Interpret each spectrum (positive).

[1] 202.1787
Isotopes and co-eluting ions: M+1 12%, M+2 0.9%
strong, above 20% of base peak:
102.0898 [C5H12NO+] / 202.1786 [C11H24NO2+ precursor]
medium, 5-20%:
123.1151 [C9H15+ (loss of C2H9NO2)]
weak, below 5%:
103.0942 / 108.0426 / 147.1185
-> Tentatively 4-Hydroxy-1-(2-hydroxyethyl)-2,2,6,6-tetramethylpiperidine, CC1(C)CC(O)CC(C)(C)N1CCO (C11H23NO2, [M+H]+). Likely class: Piperidines. This scan alone may not settle the call. Retention 1.4 min. Energy setting: 14.
Structure candidates for C11H23NO2 [M+H]+, most likely first: 4-Hydroxy-1-(2-hydroxyethyl)-2,2,6,6-tetramethylpiperidine, CC1(C)CC(O)CC(C)(C)N1CCO (0.57); 1-(2-hydroxyethyl)-2,2,5,6-tetramethylpiperidin-4-ol, CC1C(O)CC(C)(C)N(CCO)C1C (0.04); 1-hydroxy-2,2,6-trimethyl-6-propylpiperidin-4-ol, CCCC1(C)CC(O)CC(C)(C)N1O (0.03); something else (0.36)

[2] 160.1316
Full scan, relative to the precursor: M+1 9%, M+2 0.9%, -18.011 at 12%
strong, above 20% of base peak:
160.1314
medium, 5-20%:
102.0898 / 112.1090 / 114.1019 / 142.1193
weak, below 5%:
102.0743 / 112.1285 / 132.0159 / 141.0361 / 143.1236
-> The ion is C8H18NO2+. Possibly formed in the source. Retention 1.4 min. Energy setting: 10.

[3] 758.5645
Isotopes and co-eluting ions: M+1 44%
strong, above 20% of base peak:
184.0722 [C5H15NO4P+]
medium, 5-20%:
124.9985 [C2H6O4P+]
-> Probably PC 34:2, C42H80NO8P, as [M+H]+. Retention 1.5 min. Energy setting: 58.

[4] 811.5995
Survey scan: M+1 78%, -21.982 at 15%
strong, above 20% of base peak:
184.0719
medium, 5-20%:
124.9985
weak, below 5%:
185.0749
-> Probably PC 38:4, C46H84NO8P, as [M+H]+. What was isolated is the M+1 isotope of that ion. Retention 1.5 min. Energy setting: 62.

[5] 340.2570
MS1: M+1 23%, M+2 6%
strong, above 20% of base peak:
113.1050 / 114.0906 [C6H12NO+] / 209.1632 [C12H21N2O+] / 227.1740 [C12H23N2O2+] / 322.2469 [C18H32N3O2+ (loss of H2O)] / 340.2562 [C18H34N3O3+ precursor]
medium, 5-20%:
100.0750 [C5H10NO+] / 115.0836 / 226.1885 [C12H24N3O+] / 323.2516
-> Tentatively O=C1CCCCCNC(=O)CCCCCNC(=O)CCCCCN1 or a related isomer (C18H33N3O3, [M+H]+). Likely class: Lactams. Retention 1.5 min. Energy setting: 25.
Structure candidates for C18H33N3O3 [M+H]+, most likely first: O=C1CCCCCNC(=O)CCCCCNC(=O)CCCCCN1 (0.42); something else (0.58)

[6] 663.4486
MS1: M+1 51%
strong, above 20% of base peak:
327.0749 [C18H16O4P+] / 383.1352 / 439.1985 [C26H32O4P+] / 495.2604 [C30H40O4P+]
medium, 5-20%:
105.0657 / 121.1001 [C9H13+] / 147.1169 / 184.0694 / 251.0445 [C12H12O4P+] / 363.1702
-> [M+H]+ of C42H63O4P; probably Tris(2,4-di-tert-butylphenyl)phosphate, CC(C)(C)c1ccc(OP(=O)(Oc2ccc(C(C)(C)C)cc2C(C)(C)C)Oc2ccc(C(C)(C)C)cc2C(C)(C)C)c(C(C)(C)C)c1 or a near isomer. Likely class: Organic phosphoric acids and derivatives. Retention 1.6 min. Energy setting: 51.
Structure candidates for C42H63O4P [M+H]+, most likely first: Tris(2,4-di-tert-butylphenyl)phosphate, CC(C)(C)c1ccc(OP(=O)(Oc2ccc(C(C)(C)C)cc2C(C)(C)C)Oc2ccc(C(C)(C)C)cc2C(C)(C)C)c(C(C)(C)C)c1 (0.41); tris(3,5-ditert-butylphenyl) phosphate, CC(C)(C)c1cc(OP(=O)(Oc2cc(C(C)(C)C)cc(C(C)(C)C)c2)Oc2cc(C(C)(C)C)cc(C(C)(C)C)c2)cc(C(C)(C)C)c1 (0.03); something else (0.56)

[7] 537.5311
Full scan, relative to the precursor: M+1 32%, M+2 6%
strong, above 20% of base peak:
282.2765 [C18H36NO+]
medium, 5-20%:
281.2922 [C18H37N2+] / 283.2789
weak, below 5%:
125.0674
-> Tentatively N-[2-(hexadecanoylamino)ethyl]hexadecanamide, CCCCCCCCCCCCCCCC(=O)NCCNC(=O)CCCCCCCCCCCCCCC or a related isomer (C34H68N2O2, [M+H]+). Likely class: Fatty Acyls. Retention 1.6 min. Energy setting: 41.
Structure candidates for C34H68N2O2 [M+H]+, most likely first: N-[2-(hexadecanoylamino)ethyl]hexadecanamide, CCCCCCCCCCCCCCCC(=O)NCCNC(=O)CCCCCCCCCCCCCCC (0.67); something else (0.33)

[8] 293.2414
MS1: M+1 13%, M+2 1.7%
strong, above 20% of base peak:
160.1315 [C8H18NO2+]
medium, 5-20%:
102.0898 [C5H12NO+] / 142.1214 [C8H16NO+] / 161.1360
weak, below 5%:
293.2382 [C14H33N2O4+ precursor]
-> Tentatively Edetol, CC(O)CN(CCN(CC(C)O)CC(C)O)CC(C)O (C14H32N2O4, [M+H]+). Likely class: Organonitrogen compounds. Retention 1.6 min. Energy setting: 21.
Structure candidates for C14H32N2O4 [M+H]+, most likely first: Edetol, CC(O)CN(CCN(CC(C)O)CC(C)O)CC(C)O (0.53); something else (0.47)

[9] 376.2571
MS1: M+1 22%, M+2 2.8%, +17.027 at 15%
strong, above 20% of base peak:
209.1262 [C11H17N2O2+] / 292.1991 [C16H26N3O2+ (loss of C5H8O)] / 293.1837 [C16H25N2O3+ (loss of C5H9N)] / 302.1859 [C19H26O3+•] / 376.2573 [C21H34N3O3+ precursor]
medium, 5-20%:
198.1285 / 218.1264 [C12H16N3O+] / 219.1090 / 275.1752 / 303.1832
-> Tentatively CC(C)(C)C(=O)Nc1cc(NC(=O)C(C)(C)C)cc(NC(=O)C(C)(C)C)c1 or a related isomer (C21H33N3O3, [M+H]+). Likely class: Benzene and substituted derivatives. Retention 1.6 min. Energy setting: 28.
Structure candidates for C21H33N3O3 [M+H]+, most likely first: CC(C)(C)C(=O)Nc1cc(NC(=O)C(C)(C)C)cc(NC(=O)C(C)(C)C)c1 (0.40); something else (0.60)

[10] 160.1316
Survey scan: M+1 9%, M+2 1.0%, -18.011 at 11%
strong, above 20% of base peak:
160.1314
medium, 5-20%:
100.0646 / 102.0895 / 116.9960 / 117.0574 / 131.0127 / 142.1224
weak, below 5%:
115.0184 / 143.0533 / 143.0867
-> The ion is C8H18NO2+. Possibly formed in the source. Retention 1.6 min. Energy setting: 10.

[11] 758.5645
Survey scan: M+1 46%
strong, above 20% of base peak:
184.0718 [C5H15NO4P+]
medium, 5-20%:
124.9988 [C2H6O4P+]
weak, below 5%:
104.1051 / 166.0592
-> Likely formula C42H80NO8P ([M+H]+, ion C42H81NO8P+). Likely class: Glycerophospholipids. Retention 1.7 min. Energy setting: 58.

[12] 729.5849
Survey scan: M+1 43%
strong, above 20% of base peak:
184.0714 [C5H15NO4P+]
medium, 5-20%:
124.9990 [C2H6O4P+]
weak, below 5%:
146.9828 / 147.9854 / 155.0681 [C8H11O3+] / 173.0788 / 185.0758 / 385.1415
-> Likely formula C41H81N2O6P ([M+H]+, ion C41H82N2O6P+). Likely class: Sphingolipids. Retention 1.7 min. Energy setting: 55.9.

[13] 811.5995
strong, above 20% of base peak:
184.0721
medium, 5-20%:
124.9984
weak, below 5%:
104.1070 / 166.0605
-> Probably PC 38:4, C46H84NO8P, as [M+H]+. What was isolated is the M+1 isotope of that ion. The spectrum may be mixed. Retention 1.7 min. Energy setting: 62.

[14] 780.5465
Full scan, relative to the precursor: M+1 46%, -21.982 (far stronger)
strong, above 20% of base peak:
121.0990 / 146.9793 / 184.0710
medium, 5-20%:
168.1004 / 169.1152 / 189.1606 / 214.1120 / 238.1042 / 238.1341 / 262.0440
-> The ion is C42H80NNaO8P+. Another ion of the same compound would help confirm this. Retention 1.7 min. Energy setting: 60.

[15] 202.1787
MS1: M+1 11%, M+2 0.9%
strong, above 20% of base peak:
102.0902 [C5H12NO+] / 202.1776 [C11H24NO2+ precursor]
weak, below 5%:
103.0941 / 123.1160 [C9H15+ (loss of C2H9NO2)] / 146.1153
-> [M+H]+ of C11H23NO2, probably 4-Hydroxy-1-(2-hydroxyethyl)-2,2,6,6-tetramethylpiperidine, CC1(C)CC(O)CC(C)(C)N1CCO. Likely class: Piperidines. Retention 1.8 min. Energy setting: 14.
Structure candidates for C11H23NO2 [M+H]+, most likely first: 4-Hydroxy-1-(2-hydroxyethyl)-2,2,6,6-tetramethylpiperidine, CC1(C)CC(O)CC(C)(C)N1CCO (0.71); 1-(2-hydroxyethyl)-2,2,5,6-tetramethylpiperidin-4-ol, CC1C(O)CC(C)(C)N(CCO)C1C (0.03); something else (0.26)

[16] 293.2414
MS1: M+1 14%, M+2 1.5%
strong, above 20% of base peak:
160.1315 [C8H18NO2+]
medium, 5-20%:
142.1205 [C8H16NO+]
weak, below 5%:
102.0898 [C5H12NO+] / 161.1330
-> Tentatively Edetol, CC(O)CN(CCN(CC(C)O)CC(C)O)CC(C)O (C14H32N2O4, [M+H]+). Likely class: Organonitrogen compounds. Retention 1.8 min. Energy setting: 21.
Structure candidates for C14H32N2O4 [M+H]+, most likely first: Edetol, CC(O)CN(CCN(CC(C)O)CC(C)O)CC(C)O (0.53); something else (0.47)

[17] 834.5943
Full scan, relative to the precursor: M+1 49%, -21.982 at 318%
strong, above 20% of base peak:
146.9799 / 184.0715 [C5H15NO4P+]
medium, 5-20%:
105.0699 [C8H9+] / 109.1015 / 135.1114
weak, below 5%:
113.0683 / 119.0838 / 163.0116 / 185.0743 / 185.9862
-> Best ion formula, uncertain: C48H85NO8P+. This spectrum alone may not be enough to confirm it. Retention 1.8 min. Energy setting: 64.3.

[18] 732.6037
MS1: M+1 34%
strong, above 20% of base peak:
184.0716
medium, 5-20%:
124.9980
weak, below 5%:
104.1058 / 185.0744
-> The ion is C41H84N2O6P+. Likely class: Sphingolipids. What was isolated is the M+1 isotope of that ion. Retention 1.8 min. Energy setting: 56.

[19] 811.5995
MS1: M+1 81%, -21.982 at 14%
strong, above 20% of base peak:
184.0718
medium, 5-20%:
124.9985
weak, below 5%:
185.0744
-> Probably PC 38:4, C46H84NO8P, as [M+H]+. What was isolated is the M+1 isotope of that ion. Retention 1.9 min. Energy setting: 62.

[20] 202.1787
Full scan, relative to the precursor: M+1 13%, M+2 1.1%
strong, above 20% of base peak:
102.0897 [C5H12NO+] / 202.1781 [C11H24NO2+ precursor]
weak, below 5%:
103.0196 / 123.1137 / 139.0038 / 146.1148 / 173.0872 / 187.1058
-> Tentatively 4-Hydroxy-1-(2-hydroxyethyl)-2,2,6,6-tetramethylpiperidine, CC1(C)CC(O)CC(C)(C)N1CCO (C11H23NO2, [M+H]+). Likely class: Piperidines. This scan alone may not settle the call. Retention 1.9 min. Energy setting: 14.
Structure candidates for C11H23NO2 [M+H]+, most likely first: 4-Hydroxy-1-(2-hydroxyethyl)-2,2,6,6-tetramethylpiperidine, CC1(C)CC(O)CC(C)(C)N1CCO (0.57); 1-(2-hydroxyethyl)-2,2,5,6-tetramethylpiperidin-4-ol, CC1C(O)CC(C)(C)N(CCO)C1C (0.04); 1-hydroxy-2,2,6-trimethyl-6-propylpiperidin-4-ol, CCCC1(C)CC(O)CC(C)(C)N1O (0.03); something else (0.36)

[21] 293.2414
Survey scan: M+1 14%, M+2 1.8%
strong, above 20% of base peak:
160.1317 [C8H18NO2+]
medium, 5-20%:
102.0897 [C5H12NO+] / 142.1207 [C8H16NO+]
weak, below 5%:
161.1346
-> Tentatively Edetol, CC(O)CN(CCN(CC(C)O)CC(C)O)CC(C)O (C14H32N2O4, [M+H]+). Likely class: Organonitrogen compounds. Retention 1.9 min. Energy setting: 21.
Structure candidates for C14H32N2O4 [M+H]+, most likely first: Edetol, CC(O)CN(CCN(CC(C)O)CC(C)O)CC(C)O (0.53); something else (0.47)

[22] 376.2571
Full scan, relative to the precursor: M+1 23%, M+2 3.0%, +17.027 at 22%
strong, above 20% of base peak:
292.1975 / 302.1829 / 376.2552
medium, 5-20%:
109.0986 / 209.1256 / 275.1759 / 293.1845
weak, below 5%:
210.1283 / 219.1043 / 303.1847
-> The ion is C21H34N3O3+. This scan alone may not settle the call. Retention 1.9 min. Energy setting: 28.

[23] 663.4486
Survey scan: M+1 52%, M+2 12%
strong, above 20% of base peak:
327.0743 / 383.1370 [C22H24O4P+] / 439.1999 [C26H32O4P+] / 495.2595
medium, 5-20%:
251.0438 [C12H12O4P+] / 307.1045
weak, below 5%:
105.0704 / 147.1181 / 184.0712 / 228.1187
-> [M+H]+ of C42H63O4P; probably Tris(2,4-di-tert-butylphenyl)phosphate, CC(C)(C)c1ccc(OP(=O)(Oc2ccc(C(C)(C)C)cc2C(C)(C)C)Oc2ccc(C(C)(C)C)cc2C(C)(C)C)c(C(C)(C)C)c1 or a near isomer. Likely class: Organic phosphoric acids and derivatives. Retention 1.9 min. Energy setting: 51.
Structure candidates for C42H63O4P [M+H]+, most likely first: Tris(2,4-di-tert-butylphenyl)phosphate, CC(C)(C)c1ccc(OP(=O)(Oc2ccc(C(C)(C)C)cc2C(C)(C)C)Oc2ccc(C(C)(C)C)cc2C(C)(C)C)c(C(C)(C)C)c1 (0.41); tris(3,5-ditert-butylphenyl) phosphate, CC(C)(C)c1cc(OP(=O)(Oc2cc(C(C)(C)C)cc(C(C)(C)C)c2)Oc2cc(C(C)(C)C)cc(C(C)(C)C)c2)cc(C(C)(C)C)c1 (0.03); something else (0.56)

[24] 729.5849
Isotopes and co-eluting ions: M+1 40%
strong, above 20% of base peak:
184.0710 [C5H15NO4P+]
medium, 5-20%:
111.0423 [C6H7O2+] / 124.9977 [C4HN2O3+] / 146.9815 / 341.1166
weak, below 5%:
104.1050 / 155.0670 / 156.0701 / 166.0624 / 173.0786
-> Likely formula C41H81N2O6P ([M+H]+, ion C41H82N2O6P+). Likely class: Sphingolipids. Retention 1.9 min. Energy setting: 55.9.

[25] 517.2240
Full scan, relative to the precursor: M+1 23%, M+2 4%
strong, above 20% of base peak:
111.0427 [C6H7O2+] / 155.0686 [C8H11O3+] / 173.0790 [C8H13O4+]
medium, 5-20%:
101.0580 [C5H9O2+] / 115.0195 / 127.0758
weak, below 5%:
104.1074 / 143.0141 / 159.0610 / 174.0818
-> Best ion formula, uncertain: C24H37O12+. This scan alone may not settle the call. Retention 2.0 min. Energy setting: 39.

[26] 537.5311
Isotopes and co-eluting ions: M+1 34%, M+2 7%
strong, above 20% of base peak:
282.2767 [C18H36NO+]
medium, 5-20%:
281.2918 / 283.2812
weak, below 5%:
130.1298 / 173.0783 / 184.0696
-> The ion is C34H69N2O2+. This scan alone may not settle the call. Retention 2.0 min. Energy setting: 41.

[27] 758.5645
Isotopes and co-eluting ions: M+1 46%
strong, above 20% of base peak:
184.0715 [C5H15NO4P+]
medium, 5-20%:
124.9976
-> Likely formula C42H80NO8P ([M+H]+, ion C42H81NO8P+). Likely class: Glycerophospholipids. Retention 2.0 min. Energy setting: 58.

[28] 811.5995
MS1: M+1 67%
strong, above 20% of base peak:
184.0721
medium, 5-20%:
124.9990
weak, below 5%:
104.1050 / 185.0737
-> A weak lead: PC 38:4, C46H84NO8P, [M+H]+. What was isolated is the M+1 isotope of that ion. Retention 2.0 min. Energy setting: 62.

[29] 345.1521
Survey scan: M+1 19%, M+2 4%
strong, above 20% of base peak:
111.0424 [C6H7O2+] / 155.0684 [C8H11O3+] / 173.0791 [C8H13O4+]
medium, 5-20%:
101.0573 / 113.0583 [C6H9O2+] / 127.0733 [C7H11O2+] / 129.0516 / 217.1046 [C10H17O5+]
weak, below 5%:
143.0806 / 240.2270
-> Best ion formula, uncertain: C16H25O8+. Retention 2.1 min. Energy setting: 25.

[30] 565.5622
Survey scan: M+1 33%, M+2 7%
strong, above 20% of base peak:
114.0907 [C6H12NO+] / 282.2767 [C18H36NO+] / 310.3076 [C20H40NO+]
medium, 5-20%:
104.1043 / 209.1618 / 226.1874 / 283.2773 / 309.3228 / 311.3110 / 322.2474
-> Tentatively N-[2-(hexadecanoylamino)ethyl]octadecanamide, CCCCCCCCCCCCCCCCCC(=O)NCCNC(=O)CCCCCCCCCCCCCCC or a related isomer (C36H72N2O2, [M+H]+). This scan alone may not settle the call. Retention 2.1 min. Energy setting: 43.
Structure candidates for C36H72N2O2 [M+H]+, most likely first: N-[2-(hexadecanoylamino)ethyl]octadecanamide, CCCCCCCCCCCCCCCCCC(=O)NCCNC(=O)CCCCCCCCCCCCCCC (0.61); something else (0.39)

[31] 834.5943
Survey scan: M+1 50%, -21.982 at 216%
strong, above 20% of base peak:
124.9980 [C2H6O4P+] / 184.0710 [C5H15NO4P+]
medium, 5-20%:
133.0983 / 146.9798
weak, below 5%:
109.0982 / 117.0592 / 184.1016 / 185.0725 / 189.1221
-> Lipid PC 40:6 (C48H84NO8P, [M+H]+); chains and positions are not fixed. This scan alone may not settle the call. Retention 2.1 min. Energy setting: 64.3.

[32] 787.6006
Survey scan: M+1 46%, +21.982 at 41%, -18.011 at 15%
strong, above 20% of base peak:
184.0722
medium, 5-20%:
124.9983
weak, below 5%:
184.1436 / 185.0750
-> Best ion formula, uncertain: C44H85NO8P+. What was isolated is the M+1 isotope of that ion. Retention 2.2 min. Energy setting: 61.

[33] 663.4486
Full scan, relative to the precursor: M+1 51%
strong, above 20% of base peak:
327.0744 [C18H16O4P+] / 383.1378 [C22H24O4P+] / 439.1986 [C26H32O4P+] / 495.2604 [C30H40O4P+]
medium, 5-20%:
143.0828 / 147.1146 / 184.0740 / 212.1444 / 235.0827 / 251.0436
-> [M+H]+ of C42H63O4P; probably Tris(2,4-di-tert-butylphenyl)phosphate, CC(C)(C)c1ccc(OP(=O)(Oc2ccc(C(C)(C)C)cc2C(C)(C)C)Oc2ccc(C(C)(C)C)cc2C(C)(C)C)c(C(C)(C)C)c1 or a near isomer. Likely class: Organic phosphoric acids and derivatives. Retention 2.2 min. Energy setting: 51.
Structure candidates for C42H63O4P [M+H]+, most likely first: Tris(2,4-di-tert-butylphenyl)phosphate, CC(C)(C)c1ccc(OP(=O)(Oc2ccc(C(C)(C)C)cc2C(C)(C)C)Oc2ccc(C(C)(C)C)cc2C(C)(C)C)c(C(C)(C)C)c1 (0.41); tris(3,5-ditert-butylphenyl) phosphate, CC(C)(C)c1cc(OP(=O)(Oc2cc(C(C)(C)C)cc(C(C)(C)C)c2)Oc2cc(C(C)(C)C)cc(C(C)(C)C)c2)cc(C(C)(C)C)c1 (0.03); something else (0.56)

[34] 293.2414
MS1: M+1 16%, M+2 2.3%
strong, above 20% of base peak:
160.1313 [C8H18NO2+]
medium, 5-20%:
102.0905 [C5H12NO+] / 142.1205 [C8H16NO+]
weak, below 5%:
161.1327
-> Tentatively Edetol, CC(O)CN(CCN(CC(C)O)CC(C)O)CC(C)O (C14H32N2O4, [M+H]+). Likely class: Organonitrogen compounds. Retention 2.2 min. Energy setting: 21.
Structure candidates for C14H32N2O4 [M+H]+, most likely first: Edetol, CC(O)CN(CCN(CC(C)O)CC(C)O)CC(C)O (0.53); something else (0.47)

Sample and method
Species: Homo sapiens
MS platform: Agilent 6550 QTOF
Material: follicular fluid
Method: HILIC positive mode
Sample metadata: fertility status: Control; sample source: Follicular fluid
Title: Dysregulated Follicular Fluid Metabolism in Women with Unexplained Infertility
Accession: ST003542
